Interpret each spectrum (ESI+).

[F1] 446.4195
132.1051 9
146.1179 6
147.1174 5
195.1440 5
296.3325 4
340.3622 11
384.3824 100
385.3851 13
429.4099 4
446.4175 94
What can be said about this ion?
Formula candidates: C26H56NO4+ (41% of fragment height). The first would be C26H55NO4 as [M+H]+. Assuming C26H56NO4+: peaks explained: 384.3824 C24H50NO2+, 296.3325 C20H42N+, 147.1174 C11H15+, 146.1179 C7H16NO2+. RT 6.7 min.

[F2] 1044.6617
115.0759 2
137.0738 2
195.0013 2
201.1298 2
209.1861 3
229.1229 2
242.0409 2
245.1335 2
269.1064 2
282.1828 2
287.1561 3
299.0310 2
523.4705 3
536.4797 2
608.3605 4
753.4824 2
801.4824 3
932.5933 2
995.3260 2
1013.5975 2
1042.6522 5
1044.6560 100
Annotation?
Ion formula probably C52H91N7NaO13+. A better scan would help confirm this. RT 7.5 min.
Annotated peaks: 115.0759: C6H11O2+; 201.1298: C14H17O+; 229.1229: C15H17O2+

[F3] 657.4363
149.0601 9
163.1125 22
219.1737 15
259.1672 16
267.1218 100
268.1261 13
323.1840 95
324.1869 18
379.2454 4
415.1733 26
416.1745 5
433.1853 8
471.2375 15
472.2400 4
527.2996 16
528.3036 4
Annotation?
[M+H]+ of C39H60O8; best candidate, uncertain: CC(C)(C)c1cc(CCC(=O)OCC(CO)(CO)COC(=O)CCc2cc(C(C)(C)C)c(O)c(C(C)(C)C)c2)cc(C(C)(C)C)c1O. RT 7.4 min.
Ranked candidates for C39H60O8 [M+H]+: CC(C)(C)c1cc(CCC(=O)OCC(CO)(CO)COC(=O)CCc2cc(C(C)(C)C)c(O)c(C(C)(C)C)c2)cc(C(C)(C)C)c1O 0.65; CC(C)(C)c1cc(CCC(=O)OCC(C)(COC(=O)CCc2cc(C(C)(C)C)c(O)c(C(C)(C)C)c2)C(O)O)cc(C(C)(C)C)c1O 0.07; not listed 0.28
Annotated peaks: 149.0601: C9H9O2+; 163.1125: C11H15O+; 219.1737: C15H23O+; 267.1218: C14H19O5+; 323.1840: C18H27O5+; 415.1733: C23H27O7+; 433.1853: C23H29O8+; 471.2375: C27H35O7+ (loss of C12H26O); 527.2996: C31H43O7+ (loss of C8H18O)

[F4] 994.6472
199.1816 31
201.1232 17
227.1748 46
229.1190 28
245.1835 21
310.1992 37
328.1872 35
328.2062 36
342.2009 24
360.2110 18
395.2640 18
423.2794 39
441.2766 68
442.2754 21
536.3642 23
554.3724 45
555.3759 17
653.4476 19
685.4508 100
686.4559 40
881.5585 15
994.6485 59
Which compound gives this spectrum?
[M+H]+ of C50H87N7O13; a weak lead is Lipopeptide NO, CC(C)CCCCCCC1CC(=O)NC(CCC(=O)O)C(=O)NC(CC(C)C)C(=O)NC(CC(C)C)C(=O)NC(C(C)C)C(=O)NC(CC(=O)O)C(=O)NC(CC(C)C)C(=O)NC(CC(C)C)C(=O)O1 or something close to it. RT 7.1 min.
Ranked candidates for C50H87N7O13 [M+H]+: Lipopeptide NO, CC(C)CCCCCCC1CC(=O)NC(CCC(=O)O)C(=O)NC(CC(C)C)C(=O)NC(CC(C)C)C(=O)NC(C(C)C)C(=O)NC(CC(=O)O)C(=O)NC(CC(C)C)C(=O)NC(CC(C)C)C(=O)O1 0.07; CCCCCCCCCC1CC(=O)NC(CCC(=O)O)C(=O)NC(CC(C)C)C(=O)NC(CC(C)C)C(=O)NC(C(C)C)C(=O)NC(CC(=O)O)C(=O)NC(CC(C)C)C(=O)NC(CC(C)C)C(=O)O1 0.03; not listed 0.90
Annotated peaks: 199.1816: C11H23N2O+; 201.1232: C9H17N2O3+; 994.6485: C50H88N7O13+ precursor

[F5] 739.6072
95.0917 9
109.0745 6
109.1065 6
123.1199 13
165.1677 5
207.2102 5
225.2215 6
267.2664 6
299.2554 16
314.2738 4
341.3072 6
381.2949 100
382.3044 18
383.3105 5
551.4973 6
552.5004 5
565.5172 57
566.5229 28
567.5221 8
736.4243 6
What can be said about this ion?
Composition C42H84NaO8+; not identified further. A better scan would help confirm this. RT 7.9 min.

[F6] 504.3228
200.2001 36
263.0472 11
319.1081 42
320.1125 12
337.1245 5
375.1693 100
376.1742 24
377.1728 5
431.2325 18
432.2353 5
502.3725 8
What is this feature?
Ion formula probably C29H47NO4P+. This ion alone may not settle the call. RT 6.8 min.

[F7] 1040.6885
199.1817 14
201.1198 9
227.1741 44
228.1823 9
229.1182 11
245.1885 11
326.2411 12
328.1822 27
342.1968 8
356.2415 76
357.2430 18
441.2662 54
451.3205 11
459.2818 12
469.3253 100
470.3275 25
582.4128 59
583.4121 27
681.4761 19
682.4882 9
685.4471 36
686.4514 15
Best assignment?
[M+H]+ of C52H93N7O14; a weak lead is CC(C)CCCCCCCCC(O)CC(=O)NC(CCC(=O)O)C(=O)NC(CC(C)C)C(=O)NC(CC(C)C)C(=O)NC(C(=O)NC(CC(=O)O)C(=O)NC(CC(C)C)C(=O)NC(CC(C)C)C(=O)O)C(C)C or something close to it. RT 6.9 min.
Ranked candidates for C52H93N7O14 [M+H]+: CC(C)CCCCCCCCC(O)CC(=O)NC(CCC(=O)O)C(=O)NC(CC(C)C)C(=O)NC(CC(C)C)C(=O)NC(C(=O)NC(CC(=O)O)C(=O)NC(CC(C)C)C(=O)NC(CC(C)C)C(=O)O)C(C)C 0.10; Gageostatin A, CCC(C)CCCCCCCC(O)CC(=O)NC(CCC(=O)O)C(=O)NC(CC(C)C)C(=O)NC(CC(C)C)C(=O)NC(C(=O)NC(CC(=O)O)C(=O)NC(CC(C)C)C(=O)NC(CC(C)C)C(=O)O)C(C)C 0.08; CCCCCCCCCCCC(O)CC(=O)NC(CCC(=O)O)C(=O)NC(CC(C)C)C(=O)NC(CC(C)C)C(=O)NC(C(=O)NC(CC(=O)O)C(=O)NC(CC(C)C)C(=O)NC(CC(C)C)C(=O)O)C(C)C 0.07; not listed 0.75
Annotated peaks: 199.1817: C11H23N2O+; 228.1823: C10H22N5O+; 326.2411: C12H32N5O5+

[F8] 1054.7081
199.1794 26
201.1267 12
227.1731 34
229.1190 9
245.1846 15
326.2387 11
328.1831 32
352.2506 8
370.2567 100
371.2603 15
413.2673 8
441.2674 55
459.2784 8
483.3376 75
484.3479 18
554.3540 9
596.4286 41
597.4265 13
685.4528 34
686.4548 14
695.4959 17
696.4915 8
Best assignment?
[M+H]+ of C53H95N7O14; a weak lead is CCC(C)CCCCCCCCC(O)CC(=O)NC(CCC(=O)O)C(=O)NC(CC(C)C)C(=O)NC(CC(C)C)C(=O)NC(C(=O)NC(CC(=O)O)C(=O)NC(CC(C)C)C(=O)NC(CC(C)C)C(=O)O)C(C)C or something close to it. RT 7.1 min.
Ranked candidates for C53H95N7O14 [M+H]+: Gageostatin B, CCC(C)CC(C)CCCCCC(O)CC(=O)NC(CCC(=O)O)C(=O)NC(CC(C)C)C(=O)NC(CC(C)C)C(=O)NC(C(=O)NC(CC(=O)O)C(=O)NC(CC(C)C)C(=O)NC(CC(C)C)C(=O)O)C(C)C 0.10; CCC(C)CCCCCCCCC(O)CC(=O)NC(CCC(=O)O)C(=O)NC(CC(C)C)C(=O)NC(CC(C)C)C(=O)NC(C(=O)NC(CC(=O)O)C(=O)NC(CC(C)C)C(=O)NC(CC(C)C)C(=O)O)C(C)C 0.09; CC(C)CCCCCCCCCC(O)CC(=O)NC(CCC(=O)O)C(=O)NC(CC(C)C)C(=O)NC(CC(C)C)C(=O)NC(C(=O)NC(CC(=O)O)C(=O)NC(CC(C)C)C(=O)NC(CC(C)C)C(=O)O)C(C)C 0.08; not listed 0.73
Annotated peaks: 326.2387: C12H32N5O5+

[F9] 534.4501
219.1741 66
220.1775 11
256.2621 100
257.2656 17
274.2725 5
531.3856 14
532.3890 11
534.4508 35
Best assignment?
Ion formula probably C33H60NO4+. RT 7.0 min.
Ranked candidates for C33H59NO4 [M+H]+: CCCCCCCCCCCCN(CCO)CCOC(=O)CCc1cc(C(C)(C)C)c(O)c(C(C)(C)C)c1 (in silico) 0.13; not listed 0.87
Annotated peaks: 219.1741: C15H23O+; 256.2621: C16H34NO+; 274.2725: C16H36NO2+; 534.4508: C33H60NO4+ precursor

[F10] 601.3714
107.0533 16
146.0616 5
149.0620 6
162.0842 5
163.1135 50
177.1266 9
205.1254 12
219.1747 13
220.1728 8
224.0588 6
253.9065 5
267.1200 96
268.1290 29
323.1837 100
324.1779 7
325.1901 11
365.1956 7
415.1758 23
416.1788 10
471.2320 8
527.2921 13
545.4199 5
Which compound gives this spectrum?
C35H53O8+; most likely C35H52O8 as [M+H]+. No structure assigned. Class: Benzene and substituted derivatives. RT 7.4 min.
Ranked candidates for C35H52O8 [M+H]+: CC(C)(C)c1cc(CCC(=O)OCC(CO)(CO)COC(=O)CCc2cc(C(C)(C)C)c(O)c(C(C)(C)C)c2)ccc1O (in silico) 0.12; not listed 0.88
Annotated peaks: 163.1135: C11H15O+; 177.1266: C12H17O+; 219.1747: C15H23O+; 267.1200: C21H15+; 323.1837: C18H27O5+; 365.1956: C20H29O6+; 415.1758: C23H27O7+ (loss of C12H26O)

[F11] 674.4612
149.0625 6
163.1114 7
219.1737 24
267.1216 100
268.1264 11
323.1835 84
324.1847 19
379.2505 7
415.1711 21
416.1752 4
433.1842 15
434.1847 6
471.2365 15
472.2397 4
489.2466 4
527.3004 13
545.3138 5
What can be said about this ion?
[M+NH4]+ of C39H60O8, probably CC(C)(C)c1cc(CCC(=O)OCC(CO)(CO)COC(=O)CCc2cc(C(C)(C)C)c(O)c(C(C)(C)C)c2)cc(C(C)(C)C)c1O. RT 7.4 min.
Ranked candidates for C39H60O8 [M+NH4]+: CC(C)(C)c1cc(CCC(=O)OCC(CO)(CO)COC(=O)CCc2cc(C(C)(C)C)c(O)c(C(C)(C)C)c2)cc(C(C)(C)C)c1O 0.74; not listed 0.26
Annotated peaks: 163.1114: C11H15O+; 219.1737: C15H23O+ (*Cc1cc(C(C)(C)C)c(O)c(C(C)(C)C)c1); 267.1216: C14H19O5+; 323.1835: C18H27O5+; 379.2505: C22H35O5+; 433.1842: C23H29O8+; 489.2466: C27H37O8+ (loss of C12H27N); 545.3138: C31H45O8+ (loss of C8H19N)

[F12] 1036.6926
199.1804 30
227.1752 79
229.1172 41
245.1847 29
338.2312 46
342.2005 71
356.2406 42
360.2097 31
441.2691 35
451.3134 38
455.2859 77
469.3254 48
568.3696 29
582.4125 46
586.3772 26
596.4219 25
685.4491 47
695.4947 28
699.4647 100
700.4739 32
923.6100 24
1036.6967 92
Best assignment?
[M+H]+ of C53H93N7O13; a weak lead is Pumilacidin B, CC(C)CCCCCCCCCC1CC(=O)NC(CCC(=O)O)C(=O)NC(CC(C)C)C(=O)NC(CC(C)C)C(=O)NC(CC(C)C)C(=O)NC(CC(=O)O)C(=O)NC(CC(C)C)C(=O)NC(C(C)C)C(=O)O1 or something close to it. RT 7.8 min.
Annotated peaks: 199.1804: C11H23N2O+; 227.1752: C12H23N2O2+; 1036.6967: C53H94N7O13+ precursor

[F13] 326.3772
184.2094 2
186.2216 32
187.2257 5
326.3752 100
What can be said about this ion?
Formula candidates: C22H48N+ (45% of fragment height). RT 6.8 min.

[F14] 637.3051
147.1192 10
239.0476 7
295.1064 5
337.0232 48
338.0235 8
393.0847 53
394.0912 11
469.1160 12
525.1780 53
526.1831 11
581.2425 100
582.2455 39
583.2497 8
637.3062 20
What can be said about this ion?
Ion formula probably C33H51O8P2+. RT 7.5 min.
Ranked candidates for C33H50O8P2 [M+H]+: CC(C)(C)c1ccc(OP2(=O)OCC3(CO2)COP(=O)(Oc2ccc(C(C)(C)C)cc2C(C)(C)C)OC3)c(C(C)(C)C)c1 0.47; not listed 0.53
Annotated peaks: 239.0476: C11H12O4P+; 295.1064: C8H25O7P2+; 393.0847: C15H23O8P2+; 469.1160: C21H27O8P2+ (loss of C12H24); 525.1780: C25H35O8P2+ (loss of C8H16); 581.2425: C29H43O8P2+ (loss of C4H8); 637.3062: C33H51O8P2+ precursor

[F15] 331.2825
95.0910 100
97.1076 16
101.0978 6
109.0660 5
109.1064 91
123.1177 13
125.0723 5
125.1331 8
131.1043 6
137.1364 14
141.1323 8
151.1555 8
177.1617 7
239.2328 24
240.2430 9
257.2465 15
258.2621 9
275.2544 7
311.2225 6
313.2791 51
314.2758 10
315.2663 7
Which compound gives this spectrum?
Ion formula probably C19H39O4+. Some main peaks are unassigned, so the spectrum may be mixed. RT 7.3 min.

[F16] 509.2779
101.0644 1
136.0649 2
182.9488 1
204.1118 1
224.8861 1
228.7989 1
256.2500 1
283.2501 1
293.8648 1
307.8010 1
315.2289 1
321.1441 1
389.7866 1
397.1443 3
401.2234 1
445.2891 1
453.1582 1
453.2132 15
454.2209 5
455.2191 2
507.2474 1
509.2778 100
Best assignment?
Composition C29H43NaO4P+; not identified further. This ion alone may not settle the call. RT 6.8 min.

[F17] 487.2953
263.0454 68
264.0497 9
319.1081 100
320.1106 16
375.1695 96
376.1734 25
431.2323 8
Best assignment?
[M+H]+ of C29H43O4P; best candidate, uncertain: CC(C)(C)c1cc2c(c(C(C)(C)C)c1)OP(=O)(O)Oc1c(cc(C(C)(C)C)cc1C(C)(C)C)C2. A better scan would help confirm this. RT 6.8 min.
Ranked candidates for C29H43O4P [M+H]+: CC(C)(C)c1cc2c(c(C(C)(C)C)c1)OP(=O)(O)Oc1c(cc(C(C)(C)C)cc1C(C)(C)C)C2 0.53; not listed 0.47
Annotated peaks: 263.0454: C13H12O4P+; 319.1081: C17H20O4P+ (loss of C12H24); 431.2323: C25H36O4P+ (loss of C4H8)

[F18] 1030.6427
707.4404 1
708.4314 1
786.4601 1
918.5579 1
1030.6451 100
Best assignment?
C51H89N7NaO13+; most likely C51H89N7O13 as [M+Na]+. No structure assigned. A better scan would help confirm this. RT 7.3 min.
Ranked candidates for C51H89N7O13 [M+Na]+: Surfactin A, CC(C)CCCCCCCC1CC(=O)NC(CCC(=O)O)C(=O)NC(CC(C)C)C(=O)NC(CC(C)C)C(=O)NC(C(C)C)C(=O)NC(CC(=O)O)C(=O)NC(CC(C)C)C(=O)NC(CC(C)C)C(=O)O1 0.12; CCC(C)CCCCCCC1CC(=O)NC(CCC(=O)O)C(=O)NC(CC(C)C)C(=O)NC(CC(C)C)C(=O)NC(C(C)C)C(=O)NC(CC(=O)O)C(=O)NC(CC(C)C)C(=O)NC(CC(C)C)C(=O)O1 0.03; not listed 0.85

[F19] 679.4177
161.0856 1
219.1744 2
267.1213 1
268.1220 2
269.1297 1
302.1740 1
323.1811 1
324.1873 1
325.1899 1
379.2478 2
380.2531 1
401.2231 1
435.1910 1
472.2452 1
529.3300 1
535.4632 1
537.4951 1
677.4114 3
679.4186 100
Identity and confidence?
Ion formula probably C39H60NaO8+. RT 7.4 min.
Ranked candidates for C39H60O8 [M+Na]+: CC(C)(C)c1cc(CCC(=O)OCC(CO)(CO)COC(=O)CCc2cc(C(C)(C)C)c(O)c(C(C)(C)C)c2)cc(C(C)(C)C)c1O 0.44; not listed 0.56
Annotated peaks: 529.3300: C33H46NaO4+ (loss of C6H14O4)

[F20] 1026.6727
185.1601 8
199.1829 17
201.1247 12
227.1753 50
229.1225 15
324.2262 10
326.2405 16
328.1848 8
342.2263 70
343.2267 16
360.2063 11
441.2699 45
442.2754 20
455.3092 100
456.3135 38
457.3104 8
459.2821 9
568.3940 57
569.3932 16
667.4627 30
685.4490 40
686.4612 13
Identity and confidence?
[M+H]+ of C51H91N7O14; a weak lead is CC(C)CCCCCCCC(O)CC(=O)NC(CCC(=O)O)C(=O)NC(CC(C)C)C(=O)NC(CC(C)C)C(=O)NC(C(=O)NC(CC(=O)O)C(=O)NC(CC(C)C)C(=O)NC(CC(C)C)C(=O)O)C(C)C or something close to it. Class: Carboxylic acids and derivatives. RT 6.7 min.
Ranked candidates for C51H91N7O14 [M+H]+: CC(C)CCCCCCCC(O)CC(=O)NC(CCC(=O)O)C(=O)NC(CC(C)C)C(=O)NC(CC(C)C)C(=O)NC(C(=O)NC(CC(=O)O)C(=O)NC(CC(C)C)C(=O)NC(CC(C)C)C(=O)O)C(C)C 0.31; not listed 0.69
Annotated peaks: 199.1829: C11H23N2O+; 201.1247: C9H17N2O3+; 227.1753: C12H23N2O2+; 229.1225: C15H17O2+; 326.2405: C12H32N5O5+

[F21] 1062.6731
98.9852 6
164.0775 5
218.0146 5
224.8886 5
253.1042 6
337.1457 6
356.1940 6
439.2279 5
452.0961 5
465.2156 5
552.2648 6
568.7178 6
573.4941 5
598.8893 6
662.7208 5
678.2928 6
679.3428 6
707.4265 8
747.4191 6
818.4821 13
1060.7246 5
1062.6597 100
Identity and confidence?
C52H93N7NaO14+; most likely C52H93N7O14 as [M+Na]+. No structure assigned. This ion alone may not settle the call. RT 6.9 min.

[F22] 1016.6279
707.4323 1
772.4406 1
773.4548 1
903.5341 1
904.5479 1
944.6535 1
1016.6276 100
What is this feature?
[M+Na]+ of C50H87N7O13; a weak lead is Lipopeptide NO, CC(C)CCCCCCC1CC(=O)NC(CCC(=O)O)C(=O)NC(CC(C)C)C(=O)NC(CC(C)C)C(=O)NC(C(C)C)C(=O)NC(CC(=O)O)C(=O)NC(CC(C)C)C(=O)NC(CC(C)C)C(=O)O1 or something close to it. This ion alone may not settle the call. RT 7.2 min.

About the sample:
Source: Bacillus subtilis
Acquired on: maXis
Genotype: morphotype S
Strain: EA-CB0015
Title: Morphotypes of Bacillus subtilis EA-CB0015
